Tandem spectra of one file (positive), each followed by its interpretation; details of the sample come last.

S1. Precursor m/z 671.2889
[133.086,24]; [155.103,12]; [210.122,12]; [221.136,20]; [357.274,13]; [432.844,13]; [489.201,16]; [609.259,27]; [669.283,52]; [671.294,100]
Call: Low-mass fragments fit 133.086 C6H13O3+. No formula scored well. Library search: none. tR 296 s.

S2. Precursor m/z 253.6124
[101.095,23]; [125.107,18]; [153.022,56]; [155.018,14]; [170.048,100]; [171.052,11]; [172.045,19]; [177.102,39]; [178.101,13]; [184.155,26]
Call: No formula scored well. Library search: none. tR 298 s.

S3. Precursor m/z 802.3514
[165.815,7]; [333.087,9] (C19H13N2O4+); [361.083,100]; [362.087,67] (C17H16NO8+); [363.090,27]; [379.088,9]; [405.247,6] (C20H37O8+); [770.330,21] (C42H48N3O11+ (CH4O lost)); [771.324,9]; [802.356,40] (precursor)
Call: Ion formula probably C43H52N3O12+. tR 343 s.

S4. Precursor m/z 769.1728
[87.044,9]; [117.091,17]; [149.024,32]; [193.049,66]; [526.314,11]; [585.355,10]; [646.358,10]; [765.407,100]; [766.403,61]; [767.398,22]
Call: Ion formula probably C40H33O16+. Much of the strong signal is not assigned to this ion. tR 404 s.

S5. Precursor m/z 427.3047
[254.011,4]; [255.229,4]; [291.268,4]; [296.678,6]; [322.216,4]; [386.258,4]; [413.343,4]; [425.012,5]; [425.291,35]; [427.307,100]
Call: Candidate ion formulas, none certain: C24H43O6+ (score 0.14, explains 37%). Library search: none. tR 453 s.

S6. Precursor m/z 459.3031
[214.170,14] (C16H22+•); [235.048,21]; [291.114,37] (C16H20O3P+); [292.126,11]; [315.262,12]; [347.178,100] (C20H28O3P+); [348.176,17]; [403.226,28]; [404.243,14]; [457.350,14]
Call: C28H44O3P+; most likely C28H43O3P as [M+H]+. No structure assigned. This scan alone may not settle the call. tR 510 s.
Possible structures for C28H43O3P [M+H]+ (probability): bis(2,4-ditert-butylphenyl) hydrogen phosphite, CC(C)(C)c1ccc(OP(O)Oc2ccc(C(C)(C)C)cc2C(C)(C)C)c(C(C)(C)C)c1, p=0.38 | something else, p=0.62

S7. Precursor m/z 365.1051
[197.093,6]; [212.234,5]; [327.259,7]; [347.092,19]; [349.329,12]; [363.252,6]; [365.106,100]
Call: Ion formula probably C12H22NaO11+. tR 551 s.

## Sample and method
Organism or sample type: Homo sapiens
Acquired on: maXis
Study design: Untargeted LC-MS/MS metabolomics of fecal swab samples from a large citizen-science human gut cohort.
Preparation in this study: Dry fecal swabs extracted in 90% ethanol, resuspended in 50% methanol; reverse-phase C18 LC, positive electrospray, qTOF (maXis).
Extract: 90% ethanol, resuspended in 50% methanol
Clinical group: unhealthy (not otherwise specified)
Material: feces
Title: AmericanGut3K dataset
